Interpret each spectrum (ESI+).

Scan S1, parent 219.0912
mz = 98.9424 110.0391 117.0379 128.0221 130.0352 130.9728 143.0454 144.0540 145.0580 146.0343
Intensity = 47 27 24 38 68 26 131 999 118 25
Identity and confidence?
Likely inorganic or metal-containing ion. This scan alone may not settle the call. Confidence 0.77. It comes off at 97 s.

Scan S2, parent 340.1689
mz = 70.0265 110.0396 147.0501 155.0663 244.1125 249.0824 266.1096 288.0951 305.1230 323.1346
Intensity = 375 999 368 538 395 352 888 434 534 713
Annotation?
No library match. Formula: undetermined. It comes off at 67 s.

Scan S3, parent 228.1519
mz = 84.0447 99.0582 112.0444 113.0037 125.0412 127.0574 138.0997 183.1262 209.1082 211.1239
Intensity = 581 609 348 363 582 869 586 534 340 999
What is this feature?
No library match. Formula: undetermined. Precursor loses NH3 to 211.1239. It comes off at 25 s.

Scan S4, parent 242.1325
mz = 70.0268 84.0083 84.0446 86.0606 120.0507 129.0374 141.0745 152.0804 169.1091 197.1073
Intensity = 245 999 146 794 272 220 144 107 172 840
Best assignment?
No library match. Formula: undetermined. By mass alone: 86.0606 C4H8NO+, 84.0446 C4H6NO+. It comes off at 66 s.

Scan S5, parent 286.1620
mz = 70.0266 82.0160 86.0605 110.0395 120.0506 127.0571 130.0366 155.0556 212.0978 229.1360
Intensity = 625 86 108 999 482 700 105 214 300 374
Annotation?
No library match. Formula: undetermined. By mass alone: 86.0605 C4H8NO+. It comes off at 58 s.

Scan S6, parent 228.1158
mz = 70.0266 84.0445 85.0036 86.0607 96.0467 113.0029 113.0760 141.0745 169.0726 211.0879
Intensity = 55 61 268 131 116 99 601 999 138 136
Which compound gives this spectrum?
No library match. Formula: undetermined. Precursor loses NH3 to 211.0879. By mass alone: 84.0445 C4H6NO+. It comes off at 42 s.

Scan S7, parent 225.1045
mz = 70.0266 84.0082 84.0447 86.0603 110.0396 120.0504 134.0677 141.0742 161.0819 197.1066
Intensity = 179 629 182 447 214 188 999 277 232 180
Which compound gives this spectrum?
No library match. Formula: undetermined. By mass alone: 86.0603 C4H8NO+, 84.0447 C4H6NO+. Often a marker: 84.0447 (glutamate or glutamine fragment); isomers are possible. It comes off at 68 s.

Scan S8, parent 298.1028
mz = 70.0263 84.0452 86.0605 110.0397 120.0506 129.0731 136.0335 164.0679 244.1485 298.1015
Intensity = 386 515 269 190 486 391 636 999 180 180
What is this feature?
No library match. Formula: undetermined. By mass alone: 86.0605 C4H8NO+. It comes off at 79 s.

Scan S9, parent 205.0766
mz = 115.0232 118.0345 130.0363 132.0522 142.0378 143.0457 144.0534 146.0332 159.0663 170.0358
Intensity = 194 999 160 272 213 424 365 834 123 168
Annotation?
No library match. Formula: undetermined. It comes off at 45 s.

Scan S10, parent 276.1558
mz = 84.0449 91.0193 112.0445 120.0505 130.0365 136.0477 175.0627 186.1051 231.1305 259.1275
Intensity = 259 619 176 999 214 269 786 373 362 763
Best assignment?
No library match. Formula: undetermined. By mass alone: 84.0449 C4H6NO+. Often a marker: 84.0449 (glutamate or glutamine fragment); isomers are possible. It comes off at 42 s.

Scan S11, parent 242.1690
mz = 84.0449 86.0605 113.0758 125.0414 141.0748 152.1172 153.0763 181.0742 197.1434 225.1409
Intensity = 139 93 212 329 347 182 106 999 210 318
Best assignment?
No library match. Formula: undetermined. Precursor loses NH3 to 225.1409. It comes off at 32 s.

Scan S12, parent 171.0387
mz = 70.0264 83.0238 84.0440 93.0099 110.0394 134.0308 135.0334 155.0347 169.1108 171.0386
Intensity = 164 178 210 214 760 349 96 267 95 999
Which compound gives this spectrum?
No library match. Formula: undetermined. By mass alone: 84.0440 C4H6NO+, 83.0238 C3H3N2O+. Often a marker: 84.0440 (glutamate or glutamine fragment); isomers are possible. It comes off at 16 s.

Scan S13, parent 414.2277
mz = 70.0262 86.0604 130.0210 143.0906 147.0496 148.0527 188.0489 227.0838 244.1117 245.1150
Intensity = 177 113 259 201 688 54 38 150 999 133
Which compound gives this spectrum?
Reads as magnesium adduct ion (MgC18H36N3O4S+). Confidence 0.63. It comes off at 58 s.

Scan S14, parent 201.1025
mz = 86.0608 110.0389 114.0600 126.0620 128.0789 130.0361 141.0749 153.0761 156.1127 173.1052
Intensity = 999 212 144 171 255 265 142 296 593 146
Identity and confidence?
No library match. Formula: undetermined. Precursor loses C3H9NO2 to 110.0389. It comes off at 36 s.

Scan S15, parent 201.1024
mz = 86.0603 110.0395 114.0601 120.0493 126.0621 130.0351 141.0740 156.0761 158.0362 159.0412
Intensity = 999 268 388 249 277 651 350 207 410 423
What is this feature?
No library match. Formula: undetermined. Precursor loses C3H9NO2 to 110.0395. It comes off at 64 s.

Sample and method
Species named by the depositors: Skin microbe isolates
MS platform: impact HD
This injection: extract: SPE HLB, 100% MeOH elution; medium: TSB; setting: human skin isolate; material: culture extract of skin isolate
Dataset: Human Skin Microbiome Isolates
Keywords: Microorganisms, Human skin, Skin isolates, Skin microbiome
